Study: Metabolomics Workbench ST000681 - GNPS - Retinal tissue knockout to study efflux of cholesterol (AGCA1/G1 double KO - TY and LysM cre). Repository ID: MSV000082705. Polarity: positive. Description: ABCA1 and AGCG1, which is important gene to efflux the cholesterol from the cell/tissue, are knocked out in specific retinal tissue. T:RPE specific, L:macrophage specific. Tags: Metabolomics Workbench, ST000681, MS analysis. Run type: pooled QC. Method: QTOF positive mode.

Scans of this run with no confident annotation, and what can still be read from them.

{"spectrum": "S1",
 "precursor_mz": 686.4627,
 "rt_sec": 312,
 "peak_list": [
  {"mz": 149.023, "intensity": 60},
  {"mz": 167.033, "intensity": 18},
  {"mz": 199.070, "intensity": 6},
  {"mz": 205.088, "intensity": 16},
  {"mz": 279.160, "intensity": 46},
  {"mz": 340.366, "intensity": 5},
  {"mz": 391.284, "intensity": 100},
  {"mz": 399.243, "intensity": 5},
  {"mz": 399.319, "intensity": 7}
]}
Ion C40H64NO8+, likely [M+NH4]+ of C40H60O8; structure open. Class: Benzene and substituted derivatives. Another ion of the same compound would help confirm this. Confidence 0.78.
Fragment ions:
  391.284 = C24H39O4+
  279.160 = C16H23O4+
  167.033 = C8H7O4+
  149.023 = C8H5O3+

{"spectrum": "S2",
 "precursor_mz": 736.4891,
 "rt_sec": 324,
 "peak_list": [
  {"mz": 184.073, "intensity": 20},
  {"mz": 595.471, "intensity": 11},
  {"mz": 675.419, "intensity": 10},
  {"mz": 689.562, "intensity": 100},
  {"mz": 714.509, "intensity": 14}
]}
Tentative composition C39H72NNaO8P+. Another ion of the same compound would help confirm this. Much of the strong signal is not assigned to this ion.

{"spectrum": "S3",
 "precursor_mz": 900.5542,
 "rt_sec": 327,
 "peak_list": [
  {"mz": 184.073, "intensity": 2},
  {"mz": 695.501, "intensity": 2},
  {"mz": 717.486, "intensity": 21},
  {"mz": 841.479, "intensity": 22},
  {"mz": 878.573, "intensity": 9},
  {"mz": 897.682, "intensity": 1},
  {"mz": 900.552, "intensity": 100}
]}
Probably PC 44:12, C52H80NO8P, as [M+Na]+. Confidence 0.82.
Fragment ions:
  900.552 = C52H80NNaO8P+ (precursor)
  841.479 = C49H71NaO8P+ (C3H9N lost)

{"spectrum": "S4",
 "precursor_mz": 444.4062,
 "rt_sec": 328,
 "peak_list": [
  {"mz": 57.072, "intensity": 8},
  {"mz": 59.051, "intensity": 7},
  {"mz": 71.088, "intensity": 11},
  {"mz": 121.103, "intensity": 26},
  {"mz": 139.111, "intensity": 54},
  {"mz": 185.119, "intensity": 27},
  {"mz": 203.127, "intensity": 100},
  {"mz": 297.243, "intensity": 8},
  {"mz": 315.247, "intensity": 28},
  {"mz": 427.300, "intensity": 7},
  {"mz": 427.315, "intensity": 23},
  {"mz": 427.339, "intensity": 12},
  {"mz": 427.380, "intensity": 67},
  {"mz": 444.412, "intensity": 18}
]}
Tentative composition C26H54NO4+. Another ion of the same compound would help confirm this. Confidence 0.82.
Fragment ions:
  427.380 = C26H51O4+ (NH3 lost)
  203.127 = C10H19O4+
  185.119 = C10H17O3+
  139.111 = C9H15O+

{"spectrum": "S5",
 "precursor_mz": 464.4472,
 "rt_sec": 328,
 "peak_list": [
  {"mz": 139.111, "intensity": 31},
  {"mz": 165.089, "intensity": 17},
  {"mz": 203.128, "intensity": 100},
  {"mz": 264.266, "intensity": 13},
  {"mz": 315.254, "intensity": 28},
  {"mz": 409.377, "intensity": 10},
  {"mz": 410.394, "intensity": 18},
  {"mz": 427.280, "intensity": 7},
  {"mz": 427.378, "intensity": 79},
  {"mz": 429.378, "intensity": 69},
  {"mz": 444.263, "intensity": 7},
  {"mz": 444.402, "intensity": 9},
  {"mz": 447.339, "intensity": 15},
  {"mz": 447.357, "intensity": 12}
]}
Tentative composition C30H58NO2+. Another ion of the same compound would help confirm this. Much of the strong signal is not assigned to this ion.

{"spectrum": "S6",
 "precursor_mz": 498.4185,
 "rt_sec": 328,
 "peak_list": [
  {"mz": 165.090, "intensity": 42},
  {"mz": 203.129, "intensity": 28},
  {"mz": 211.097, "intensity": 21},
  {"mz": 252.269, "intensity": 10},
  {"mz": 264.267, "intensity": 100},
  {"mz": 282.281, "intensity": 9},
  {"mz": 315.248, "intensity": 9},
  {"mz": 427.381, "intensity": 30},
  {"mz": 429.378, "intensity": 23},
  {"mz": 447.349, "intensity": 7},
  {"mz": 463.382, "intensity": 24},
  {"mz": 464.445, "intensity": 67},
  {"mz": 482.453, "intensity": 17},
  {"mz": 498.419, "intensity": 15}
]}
Tentative composition C29H56NO5+. This scan alone may not settle the call. Confidence 0.75.
Fragment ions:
  498.419 = C29H56NO5+ (precursor)
  282.281 = C18H36NO+
  264.267 = C18H34N+
  252.269 = C17H34N+
  211.097 = C11H15O4+
  203.129 = C10H19O4+
  165.090 = C10H13O2+

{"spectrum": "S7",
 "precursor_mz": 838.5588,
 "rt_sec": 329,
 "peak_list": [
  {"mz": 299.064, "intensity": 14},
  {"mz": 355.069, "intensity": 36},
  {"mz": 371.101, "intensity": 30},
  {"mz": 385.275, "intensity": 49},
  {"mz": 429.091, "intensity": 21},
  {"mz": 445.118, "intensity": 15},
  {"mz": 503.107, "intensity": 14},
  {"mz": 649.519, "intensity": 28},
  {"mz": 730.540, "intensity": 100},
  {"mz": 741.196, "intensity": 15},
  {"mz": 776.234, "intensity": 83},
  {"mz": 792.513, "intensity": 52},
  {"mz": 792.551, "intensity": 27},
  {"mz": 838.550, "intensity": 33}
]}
Tentative composition C46H81NO10P+. Class: Glycerophospholipids. Confidence 0.75.
Fragment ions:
  838.550 = C46H81NO10P+ (precursor)
  792.551 = C45H79NO8P+ (CH2O2 lost)
  792.513 = C44H75NO9P+ (C2H6O lost)
  385.275 = C25H37O3+

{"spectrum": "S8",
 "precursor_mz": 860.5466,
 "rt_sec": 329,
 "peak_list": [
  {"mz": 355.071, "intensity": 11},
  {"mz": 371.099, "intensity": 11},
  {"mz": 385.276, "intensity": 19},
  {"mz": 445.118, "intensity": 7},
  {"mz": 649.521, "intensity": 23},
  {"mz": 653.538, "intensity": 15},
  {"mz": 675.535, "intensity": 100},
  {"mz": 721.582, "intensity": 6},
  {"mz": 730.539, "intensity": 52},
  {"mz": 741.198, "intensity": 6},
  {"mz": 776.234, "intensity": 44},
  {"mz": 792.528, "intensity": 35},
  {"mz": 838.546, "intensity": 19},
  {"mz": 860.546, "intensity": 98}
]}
Tentative composition C46H80NNaO10P+. Another ion of the same compound would help confirm this. Confidence 0.72.

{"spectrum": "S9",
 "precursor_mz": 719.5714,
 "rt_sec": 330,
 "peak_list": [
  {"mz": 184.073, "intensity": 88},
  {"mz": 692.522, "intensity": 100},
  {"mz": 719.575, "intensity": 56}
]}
Tentative composition C39H80N2O7P+. This scan alone may not settle the call.

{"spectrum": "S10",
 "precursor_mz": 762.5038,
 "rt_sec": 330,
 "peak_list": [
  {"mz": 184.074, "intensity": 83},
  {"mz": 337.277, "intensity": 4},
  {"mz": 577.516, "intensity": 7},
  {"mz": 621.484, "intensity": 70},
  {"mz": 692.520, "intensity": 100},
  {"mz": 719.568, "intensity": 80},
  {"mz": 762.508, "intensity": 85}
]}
Tentative composition C43H73NO8P+.

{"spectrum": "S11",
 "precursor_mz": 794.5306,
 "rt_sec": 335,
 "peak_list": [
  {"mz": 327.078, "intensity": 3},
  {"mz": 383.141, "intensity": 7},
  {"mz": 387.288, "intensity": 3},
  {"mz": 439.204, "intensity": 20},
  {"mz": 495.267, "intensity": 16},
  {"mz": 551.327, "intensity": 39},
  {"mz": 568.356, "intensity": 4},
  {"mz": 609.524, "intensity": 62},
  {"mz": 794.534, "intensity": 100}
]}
Probably PC 34:3;O, C42H78NO9P, as [M+Na]+. Another ion of the same compound would help confirm this. Confidence 0.73.
Fragment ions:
  794.534 = C42H78NNaO9P+ (precursor)
  439.204 = C17H37NaO9P+

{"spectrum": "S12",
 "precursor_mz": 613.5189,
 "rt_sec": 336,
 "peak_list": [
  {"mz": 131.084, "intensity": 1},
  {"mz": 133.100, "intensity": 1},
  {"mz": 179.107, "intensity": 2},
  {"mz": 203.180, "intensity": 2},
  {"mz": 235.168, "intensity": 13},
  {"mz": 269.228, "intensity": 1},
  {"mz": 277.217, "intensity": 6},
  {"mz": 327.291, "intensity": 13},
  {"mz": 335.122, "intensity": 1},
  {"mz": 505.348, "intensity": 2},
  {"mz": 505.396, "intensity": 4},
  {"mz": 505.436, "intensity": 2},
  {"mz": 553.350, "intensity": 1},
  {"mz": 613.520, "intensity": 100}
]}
Tentative composition C40H69O4+. Confidence 0.83.
Fragment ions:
  613.520 = C40H69O4+ (precursor)
  327.291 = C20H39O3+
  277.217 = C18H29O2+
  269.228 = C20H29+
  235.168 = C15H23O2+
  203.180 = C15H23+
  179.107 = C11H15O2+
  133.100 = C10H13+
  131.084 = C10H11+

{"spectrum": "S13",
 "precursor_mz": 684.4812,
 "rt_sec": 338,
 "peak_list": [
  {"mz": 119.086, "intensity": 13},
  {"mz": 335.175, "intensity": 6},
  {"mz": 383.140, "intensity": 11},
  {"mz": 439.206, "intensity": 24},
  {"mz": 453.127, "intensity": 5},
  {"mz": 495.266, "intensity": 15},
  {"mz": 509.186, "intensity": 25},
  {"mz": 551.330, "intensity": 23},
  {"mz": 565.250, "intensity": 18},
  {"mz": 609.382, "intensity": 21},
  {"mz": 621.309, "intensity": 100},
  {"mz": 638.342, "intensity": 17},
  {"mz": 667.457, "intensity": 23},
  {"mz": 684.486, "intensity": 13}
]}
Precursor loses NH3 to 667.457. Low-mass fragments fit 119.086 C9H11+. Formula: undetermined. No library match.

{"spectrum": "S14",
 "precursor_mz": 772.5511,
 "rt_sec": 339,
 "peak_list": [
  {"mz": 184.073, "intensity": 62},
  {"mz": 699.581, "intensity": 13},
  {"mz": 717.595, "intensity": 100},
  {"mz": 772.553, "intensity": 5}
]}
Tentative composition C42H79NO9P+. Much of the strong signal is not assigned to this ion.

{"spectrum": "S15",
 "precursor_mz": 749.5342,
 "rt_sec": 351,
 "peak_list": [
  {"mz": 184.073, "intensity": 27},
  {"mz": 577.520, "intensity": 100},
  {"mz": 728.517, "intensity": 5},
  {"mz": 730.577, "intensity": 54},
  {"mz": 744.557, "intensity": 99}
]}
Ion C40H78O10P+, likely [M+H]+ of C40H77O10P; structure open. Much of the strong signal is not assigned to this ion.

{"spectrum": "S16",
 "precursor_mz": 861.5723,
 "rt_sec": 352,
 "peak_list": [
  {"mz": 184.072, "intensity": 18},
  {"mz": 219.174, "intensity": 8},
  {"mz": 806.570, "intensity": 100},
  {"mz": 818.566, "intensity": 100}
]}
Probably PC 40:9;O, C48H78NO9P, as [M+NH4]+. Confidence 0.77.
Fragment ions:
  818.566 = C47H81NO8P+ (HNCO lost)
  806.570 = C46H81NO8P+ (C2HNO lost)
  219.174 = C15H23O+
  184.072 = C5H15NO4P+

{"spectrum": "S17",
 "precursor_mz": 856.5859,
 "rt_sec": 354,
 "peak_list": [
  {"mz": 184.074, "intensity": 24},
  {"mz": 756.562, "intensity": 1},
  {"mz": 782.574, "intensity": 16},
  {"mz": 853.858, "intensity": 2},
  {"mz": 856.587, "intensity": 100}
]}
Ion C50H83NO8P+, likely [M+H]+ of C50H82NO8P; structure open. Confidence 0.81.
Fragment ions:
  856.587 = C50H83NO8P+ (precursor)
  184.074 = C5H15NO4P+

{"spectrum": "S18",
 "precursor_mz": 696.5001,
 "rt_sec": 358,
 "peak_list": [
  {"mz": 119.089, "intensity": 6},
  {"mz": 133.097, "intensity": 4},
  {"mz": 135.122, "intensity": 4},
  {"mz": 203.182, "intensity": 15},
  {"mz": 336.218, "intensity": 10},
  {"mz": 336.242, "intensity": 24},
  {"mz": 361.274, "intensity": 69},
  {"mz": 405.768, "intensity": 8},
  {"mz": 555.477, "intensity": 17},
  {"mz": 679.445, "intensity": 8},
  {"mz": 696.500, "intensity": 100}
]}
Ion C39H71NO7P+, likely [M+H]+ of C39H70NO7P; structure open. Class: Glycerophospholipids. Confidence 0.87.
Fragment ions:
  696.500 = C39H71NO7P+ (precursor)
  555.477 = C37H63O3+ (C2H8NO4P lost)
  361.274 = C23H37O3+
  336.218 = C19H30NO4+

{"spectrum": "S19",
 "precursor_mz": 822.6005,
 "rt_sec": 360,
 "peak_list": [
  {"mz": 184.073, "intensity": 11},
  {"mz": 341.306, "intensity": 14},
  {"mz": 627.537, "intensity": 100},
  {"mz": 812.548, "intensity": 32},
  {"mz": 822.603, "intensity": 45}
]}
Ion C47H85NO8P+, likely [M+H]+ of C47H84NO8P; structure open. Class: Glycerophospholipids. This scan alone may not settle the call. Confidence 0.78.
Fragment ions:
  822.603 = C47H85NO8P+ (precursor)
  627.537 = C41H71O4+ (C6H14NO4P lost)
  341.306 = C21H41O3+
  184.073 = C5H15NO4P+

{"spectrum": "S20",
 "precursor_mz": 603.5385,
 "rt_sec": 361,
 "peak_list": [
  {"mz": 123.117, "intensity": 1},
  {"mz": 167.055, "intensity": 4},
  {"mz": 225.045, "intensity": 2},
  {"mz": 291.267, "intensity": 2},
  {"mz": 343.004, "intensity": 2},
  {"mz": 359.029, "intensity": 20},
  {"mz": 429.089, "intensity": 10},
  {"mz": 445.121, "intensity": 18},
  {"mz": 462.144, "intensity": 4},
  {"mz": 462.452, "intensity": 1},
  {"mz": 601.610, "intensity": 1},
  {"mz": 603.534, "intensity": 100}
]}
Likely siloxane background ion. Confidence 0.95.

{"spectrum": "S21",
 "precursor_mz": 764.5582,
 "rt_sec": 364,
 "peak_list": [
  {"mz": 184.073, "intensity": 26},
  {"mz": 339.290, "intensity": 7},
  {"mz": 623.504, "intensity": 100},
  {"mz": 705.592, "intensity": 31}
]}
Ion C44H79NO7P+, likely [M+H]+ of C44H78NO7P; structure open. This scan alone may not settle the call. Confidence 0.74.
Fragment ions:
  339.290 = C21H39O3+
  184.073 = C5H15NO4P+

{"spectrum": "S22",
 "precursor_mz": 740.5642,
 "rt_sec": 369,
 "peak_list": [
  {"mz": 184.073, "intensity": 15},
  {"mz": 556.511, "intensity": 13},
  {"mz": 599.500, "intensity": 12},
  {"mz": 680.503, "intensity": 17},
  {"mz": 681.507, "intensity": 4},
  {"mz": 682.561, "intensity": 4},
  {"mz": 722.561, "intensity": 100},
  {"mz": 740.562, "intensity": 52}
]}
Tentative composition C42H79NO7P+. This scan alone may not settle the call.

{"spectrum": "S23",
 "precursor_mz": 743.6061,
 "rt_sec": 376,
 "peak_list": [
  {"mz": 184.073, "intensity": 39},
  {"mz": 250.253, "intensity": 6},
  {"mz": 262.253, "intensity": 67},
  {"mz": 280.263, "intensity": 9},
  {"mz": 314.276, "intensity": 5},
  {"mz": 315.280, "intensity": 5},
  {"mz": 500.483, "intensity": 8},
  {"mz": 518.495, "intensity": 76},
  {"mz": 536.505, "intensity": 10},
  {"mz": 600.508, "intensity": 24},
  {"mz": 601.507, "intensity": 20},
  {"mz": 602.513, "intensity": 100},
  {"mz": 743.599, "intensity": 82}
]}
Probably SM 37:2;O2, C42H83N2O6P, as [M+H]+. This scan alone may not settle the call. Confidence 0.89.
Fragment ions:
  743.599 = C42H84N2O6P+ (precursor)
  536.505 = C34H66NO3+
  518.495 = C34H64NO2+
  500.483 = C34H62NO+
  280.263 = C18H34NO+
  262.253 = C18H32N+
  250.253 = C17H32N+
  184.073 = C5H15NO4P+

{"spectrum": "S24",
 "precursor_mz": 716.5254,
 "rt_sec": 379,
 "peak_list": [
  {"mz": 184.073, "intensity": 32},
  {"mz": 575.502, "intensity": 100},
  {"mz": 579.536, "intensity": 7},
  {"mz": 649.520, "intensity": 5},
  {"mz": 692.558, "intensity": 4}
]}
Tentative composition C39H75NO8P+. Class: Glycerophospholipids. Confidence 0.87.
Fragment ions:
  649.520 = C36H74O7P+ (C3HNO lost)
  579.536 = C37H71O4+ (C2H4NO4P lost)
  575.502 = C37H67O4+ (C2H8NO4P lost)
  184.073 = C5H15NO4P+

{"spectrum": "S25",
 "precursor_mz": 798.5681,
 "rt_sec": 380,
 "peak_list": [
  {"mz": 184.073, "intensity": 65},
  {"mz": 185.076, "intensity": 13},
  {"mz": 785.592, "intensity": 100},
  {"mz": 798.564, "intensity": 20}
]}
Tentative composition C44H81NO9P+. Much of the strong signal is not assigned to this ion.

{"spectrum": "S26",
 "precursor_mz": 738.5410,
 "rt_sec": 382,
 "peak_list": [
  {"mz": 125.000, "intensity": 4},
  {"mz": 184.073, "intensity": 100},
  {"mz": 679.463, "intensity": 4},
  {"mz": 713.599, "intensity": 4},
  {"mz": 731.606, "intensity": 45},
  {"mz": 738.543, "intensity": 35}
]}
Probably PC O-34:5, C42H76NO7P, as [M+H]+. Confidence 0.82.
Fragment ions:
  738.543 = C42H77NO7P+ (precursor)
  184.073 = C5H15NO4P+
  125.000 = C2H6O4P+

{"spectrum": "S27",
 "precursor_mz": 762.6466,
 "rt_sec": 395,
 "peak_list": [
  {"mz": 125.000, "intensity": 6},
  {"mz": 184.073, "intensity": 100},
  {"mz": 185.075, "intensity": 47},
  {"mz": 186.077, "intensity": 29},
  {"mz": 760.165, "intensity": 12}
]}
Tentative composition C42H89N3O6P+. Another ion of the same compound would help confirm this. Confidence 0.58.
Fragment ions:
  125.000 = C2H6O4P+

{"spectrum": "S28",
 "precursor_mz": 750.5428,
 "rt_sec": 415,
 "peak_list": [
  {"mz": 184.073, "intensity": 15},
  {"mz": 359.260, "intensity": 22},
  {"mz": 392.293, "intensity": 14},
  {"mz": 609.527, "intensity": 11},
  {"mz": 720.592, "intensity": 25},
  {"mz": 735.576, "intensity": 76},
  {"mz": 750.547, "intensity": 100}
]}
Tentative composition C43H77NO7P+.

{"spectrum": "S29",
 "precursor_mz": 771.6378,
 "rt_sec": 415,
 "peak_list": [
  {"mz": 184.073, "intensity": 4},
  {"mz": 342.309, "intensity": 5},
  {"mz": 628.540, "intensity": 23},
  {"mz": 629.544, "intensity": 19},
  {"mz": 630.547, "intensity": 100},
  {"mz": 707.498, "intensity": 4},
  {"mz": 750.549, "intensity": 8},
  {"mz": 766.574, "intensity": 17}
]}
A weak lead: SM 39:2;O2, C44H87N2O6P, [M+H]+. Confidence 0.63.
Fragment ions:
  628.540 = C37H75NO4P+ (C7H13NO2 lost)
  184.073 = C5H15NO4P+
